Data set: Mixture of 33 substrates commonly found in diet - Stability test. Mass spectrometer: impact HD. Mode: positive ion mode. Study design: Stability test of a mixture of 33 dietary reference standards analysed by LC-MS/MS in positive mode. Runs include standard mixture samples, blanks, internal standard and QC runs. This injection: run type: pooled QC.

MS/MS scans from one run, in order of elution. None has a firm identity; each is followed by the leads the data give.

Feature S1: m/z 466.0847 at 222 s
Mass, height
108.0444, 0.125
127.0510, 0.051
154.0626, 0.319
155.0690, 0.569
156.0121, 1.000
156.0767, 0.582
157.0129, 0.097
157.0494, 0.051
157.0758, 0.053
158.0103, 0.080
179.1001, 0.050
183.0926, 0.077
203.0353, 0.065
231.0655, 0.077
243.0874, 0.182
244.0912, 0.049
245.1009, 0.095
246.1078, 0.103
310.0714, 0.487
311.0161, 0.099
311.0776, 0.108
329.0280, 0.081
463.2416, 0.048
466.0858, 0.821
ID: Tentatively COc1cc(NS(=O)(=O)c2ccc(NS(=O)(=O)c3ccc(N)cc3)cc2)nc(OC)n1 (C18H19N5O6S2, [M+H]+).
Peaks:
- 108.0444: C6H6NO+
- 127.0510: C5H7N2O2+
- 154.0626: C6H8N3O2+
- 155.0690: C6H9N3O2+•
- 156.0121: C6H6NO2S+
- 245.1009: C15H17OS+
- 246.1078: C13H16N3S+
- 329.0280: C12H13N2O5S2+
- 466.0858: C18H20N5O6S2+ (precursor)
Structure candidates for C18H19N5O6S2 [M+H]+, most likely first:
- COc1cc(NS(=O)(=O)c2ccc(NS(=O)(=O)c3ccc(N)cc3)cc2)nc(OC)n1 61%
- COc1ncnc(NS(=O)(=O)c2ccc(NS(=O)(=O)c3ccc(N)cc3)cc2)c1OC 8%
- other 31%

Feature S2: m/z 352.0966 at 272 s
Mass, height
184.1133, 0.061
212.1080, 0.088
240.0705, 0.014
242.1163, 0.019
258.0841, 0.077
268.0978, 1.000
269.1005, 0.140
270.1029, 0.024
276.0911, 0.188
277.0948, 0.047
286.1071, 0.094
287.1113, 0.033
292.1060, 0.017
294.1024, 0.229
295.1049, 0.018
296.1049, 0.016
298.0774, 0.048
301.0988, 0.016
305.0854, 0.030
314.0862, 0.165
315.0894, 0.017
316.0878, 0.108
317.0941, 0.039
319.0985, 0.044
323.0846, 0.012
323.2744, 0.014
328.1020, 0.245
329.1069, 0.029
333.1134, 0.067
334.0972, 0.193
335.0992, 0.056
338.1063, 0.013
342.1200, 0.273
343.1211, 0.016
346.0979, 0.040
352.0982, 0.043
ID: [M+K]+ of C18H19NO4, probably Coumarin 314, CCOC(=O)c1cc2cc3c4c(c2oc1=O)CCCN4CCC3.
Peaks:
- 184.1133: C13H14N+
- 212.1080: C14H14NO+
- 268.0978: C16H14NO3+ from *C(=O)c1cc2cc3c4c(c2oc1=O)CCCN4CCC3
- 276.0911: C17H17KO+•
- 294.1024: C17H19KO2+•
- 352.0982: C18H19KNO4+ (precursor)
Structure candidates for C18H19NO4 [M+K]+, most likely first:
- Coumarin 314, CCOC(=O)c1cc2cc3c4c(c2oc1=O)CCCN4CCC3 86%
- other 14%

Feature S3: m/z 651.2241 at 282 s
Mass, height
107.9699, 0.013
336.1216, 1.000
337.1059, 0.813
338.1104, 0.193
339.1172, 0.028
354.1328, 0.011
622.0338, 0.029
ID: Candidate ion formulas, none certain: C38H35O10+ (94% of fragment height).

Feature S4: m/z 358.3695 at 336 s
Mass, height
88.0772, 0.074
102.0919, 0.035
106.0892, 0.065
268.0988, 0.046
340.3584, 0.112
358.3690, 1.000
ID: Likely formula C22H47NO2 ([M+H]+, ion C22H48NO2+).
Peaks:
- 88.0772: C4H10NO+
- 102.0919: C5H12NO+
- 340.3584: C22H46NO+ (H2O lost)
- 358.3690: C22H48NO2+ (precursor)
Structure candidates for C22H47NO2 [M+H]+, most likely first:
- Stearyldiethanolamine, CCCCCCCCCCCCCCCCCCN(CCO)CCO 49%
- other 51%

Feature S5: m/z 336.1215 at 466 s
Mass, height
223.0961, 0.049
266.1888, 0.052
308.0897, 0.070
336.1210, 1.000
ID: Best ion formula, uncertain: C18H19NNaO4+.

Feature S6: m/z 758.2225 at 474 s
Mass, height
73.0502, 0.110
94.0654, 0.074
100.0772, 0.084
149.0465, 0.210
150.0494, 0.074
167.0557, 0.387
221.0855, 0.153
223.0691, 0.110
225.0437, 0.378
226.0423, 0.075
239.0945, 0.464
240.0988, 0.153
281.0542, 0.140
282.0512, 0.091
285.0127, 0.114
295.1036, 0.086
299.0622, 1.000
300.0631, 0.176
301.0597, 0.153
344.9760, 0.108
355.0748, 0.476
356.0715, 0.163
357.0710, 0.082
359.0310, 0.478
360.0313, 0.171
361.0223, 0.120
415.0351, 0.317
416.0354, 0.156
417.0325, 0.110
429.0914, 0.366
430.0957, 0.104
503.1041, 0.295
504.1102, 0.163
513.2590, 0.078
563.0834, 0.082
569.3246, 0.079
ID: By mass alone: 100.0772 C5H10NO+, 94.0654 C6H8N+.

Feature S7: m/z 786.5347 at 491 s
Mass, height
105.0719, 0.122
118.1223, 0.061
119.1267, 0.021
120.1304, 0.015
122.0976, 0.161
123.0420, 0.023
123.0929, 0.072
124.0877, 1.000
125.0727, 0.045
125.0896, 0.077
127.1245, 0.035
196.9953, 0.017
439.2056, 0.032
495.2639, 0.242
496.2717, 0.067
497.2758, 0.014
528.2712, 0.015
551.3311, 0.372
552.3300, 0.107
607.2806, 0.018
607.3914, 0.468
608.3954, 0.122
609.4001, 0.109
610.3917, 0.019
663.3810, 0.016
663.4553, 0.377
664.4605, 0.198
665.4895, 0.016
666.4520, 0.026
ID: By mass alone: 123.0929 C7H11N2+, 122.0976 C8H12N+, 118.1223 C6H16NO+.

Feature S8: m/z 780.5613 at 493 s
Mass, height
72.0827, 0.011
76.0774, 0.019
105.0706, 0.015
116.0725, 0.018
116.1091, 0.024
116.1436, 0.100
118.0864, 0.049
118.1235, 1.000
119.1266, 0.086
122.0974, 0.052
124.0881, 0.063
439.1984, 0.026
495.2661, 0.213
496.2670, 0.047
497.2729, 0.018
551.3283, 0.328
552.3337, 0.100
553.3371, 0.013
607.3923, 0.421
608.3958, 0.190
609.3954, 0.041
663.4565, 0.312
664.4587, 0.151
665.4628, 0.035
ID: By mass alone: 122.0974 C8H12N+, 118.1235 C6H16NO+, 116.1436 C7H18N+.
